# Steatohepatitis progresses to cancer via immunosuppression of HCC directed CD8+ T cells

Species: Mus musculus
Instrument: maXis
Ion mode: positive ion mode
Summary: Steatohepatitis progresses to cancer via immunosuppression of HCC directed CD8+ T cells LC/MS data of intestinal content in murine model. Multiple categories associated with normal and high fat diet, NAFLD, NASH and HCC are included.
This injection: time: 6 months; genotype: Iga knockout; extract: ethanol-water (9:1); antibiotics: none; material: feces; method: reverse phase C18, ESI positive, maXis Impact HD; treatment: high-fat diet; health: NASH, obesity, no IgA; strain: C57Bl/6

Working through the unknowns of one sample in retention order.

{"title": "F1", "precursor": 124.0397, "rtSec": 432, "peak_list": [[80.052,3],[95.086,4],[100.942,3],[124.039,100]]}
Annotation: Composition C6H6NO2+; not identified further. A better scan would help confirm this.

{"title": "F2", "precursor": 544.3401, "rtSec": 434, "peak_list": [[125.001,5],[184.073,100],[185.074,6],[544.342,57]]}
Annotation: A weak lead: LPC 20:4, C28H50NO7P, [M+H]+.

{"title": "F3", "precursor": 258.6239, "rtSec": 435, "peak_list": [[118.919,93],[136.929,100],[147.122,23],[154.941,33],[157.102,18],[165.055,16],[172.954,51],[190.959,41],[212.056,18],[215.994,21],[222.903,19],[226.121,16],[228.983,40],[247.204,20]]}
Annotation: Reads as inorganic or metal-containing ion. A better scan would help confirm this.

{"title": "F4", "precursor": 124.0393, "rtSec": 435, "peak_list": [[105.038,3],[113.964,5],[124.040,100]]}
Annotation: Tentative composition C6H6NO2+. A better scan would help confirm this.

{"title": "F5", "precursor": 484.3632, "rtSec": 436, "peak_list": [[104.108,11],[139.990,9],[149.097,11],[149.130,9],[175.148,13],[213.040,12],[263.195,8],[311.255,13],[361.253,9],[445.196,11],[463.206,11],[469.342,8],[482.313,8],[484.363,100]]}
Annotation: Tentative composition C27H50NO6+. A better scan would help confirm this.

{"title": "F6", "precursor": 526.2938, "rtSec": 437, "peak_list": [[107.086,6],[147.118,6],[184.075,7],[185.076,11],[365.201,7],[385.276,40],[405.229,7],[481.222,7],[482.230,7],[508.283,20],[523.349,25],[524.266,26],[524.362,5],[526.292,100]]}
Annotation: Neutral losses: H2O to 508.283, C2H8NO4P to 385.276. Composition C27H45NO7P+; not identified further. A better scan would help confirm this.

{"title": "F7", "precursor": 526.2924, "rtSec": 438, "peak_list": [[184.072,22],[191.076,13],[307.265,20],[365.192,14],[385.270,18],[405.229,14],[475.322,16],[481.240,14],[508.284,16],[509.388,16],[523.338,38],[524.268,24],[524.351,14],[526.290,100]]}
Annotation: Tentative composition C27H45NO7P+. A better scan would help confirm this.

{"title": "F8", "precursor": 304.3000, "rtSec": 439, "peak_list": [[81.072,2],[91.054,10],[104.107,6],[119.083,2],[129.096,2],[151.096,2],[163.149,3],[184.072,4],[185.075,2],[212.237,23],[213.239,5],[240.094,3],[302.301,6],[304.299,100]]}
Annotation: Fragments: 212.237 C14H30N+, 163.149 C12H19+, 91.054 C7H7+. Tentatively Benzododecinium, CCCCCCCCCCCC[N+](C)(C)Cc1ccccc1 or a related isomer (C21H38N, [M]+).
Candidates, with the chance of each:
- Benzododecinium, CCCCCCCCCCCC[N+](C)(C)Cc1ccccc1 as [M]+, p=58%
- N-benzyltetradecan-1-amine, CCCCCCCCCCCCCCNCc1ccccc1 as [M+H]+, p=4%
- N-benzyl-N-methyltridecan-1-amine, CCCCCCCCCCCCCN(C)Cc1ccccc1 as [M+H]+ (in silico), p=3%
- not listed, p=35%

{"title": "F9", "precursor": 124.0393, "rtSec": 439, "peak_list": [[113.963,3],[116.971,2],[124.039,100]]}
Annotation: Tentative composition C6H6NO2+. A better scan would help confirm this.

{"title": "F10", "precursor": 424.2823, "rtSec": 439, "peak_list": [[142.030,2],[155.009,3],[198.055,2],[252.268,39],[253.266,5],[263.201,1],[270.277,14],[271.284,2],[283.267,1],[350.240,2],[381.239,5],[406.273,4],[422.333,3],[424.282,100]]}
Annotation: Tentative composition C20H43NO6P+. A better scan would help confirm this.

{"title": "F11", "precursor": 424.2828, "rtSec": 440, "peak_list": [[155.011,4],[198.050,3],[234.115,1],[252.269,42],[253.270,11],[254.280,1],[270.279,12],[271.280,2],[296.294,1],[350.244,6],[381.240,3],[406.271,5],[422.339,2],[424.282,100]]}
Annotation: Neutral losses: H2O to 406.271. A weak lead: LPE O-15:1, C20H42NO6P, [M+H]+.

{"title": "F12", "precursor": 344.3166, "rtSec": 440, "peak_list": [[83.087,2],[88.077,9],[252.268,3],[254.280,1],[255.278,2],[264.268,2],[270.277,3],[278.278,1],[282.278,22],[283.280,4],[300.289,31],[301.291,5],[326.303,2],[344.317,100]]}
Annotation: Composition C20H42NO3+; not identified further. A better scan would help confirm this.

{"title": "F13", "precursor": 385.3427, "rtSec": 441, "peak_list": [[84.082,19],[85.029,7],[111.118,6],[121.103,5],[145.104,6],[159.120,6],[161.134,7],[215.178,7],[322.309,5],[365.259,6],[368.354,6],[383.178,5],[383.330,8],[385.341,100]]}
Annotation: Composition C22H45N2O3+; not identified further. A better scan would help confirm this.

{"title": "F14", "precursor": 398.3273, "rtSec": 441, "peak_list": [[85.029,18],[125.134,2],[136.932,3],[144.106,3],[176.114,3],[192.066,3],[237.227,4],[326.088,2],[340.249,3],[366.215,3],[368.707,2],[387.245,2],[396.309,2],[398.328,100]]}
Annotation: Tentative composition C23H44NO4+.

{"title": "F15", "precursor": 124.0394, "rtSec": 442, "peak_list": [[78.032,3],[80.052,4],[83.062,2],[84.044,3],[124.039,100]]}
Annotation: Composition C6H6NO2+; not identified further. A better scan would help confirm this.
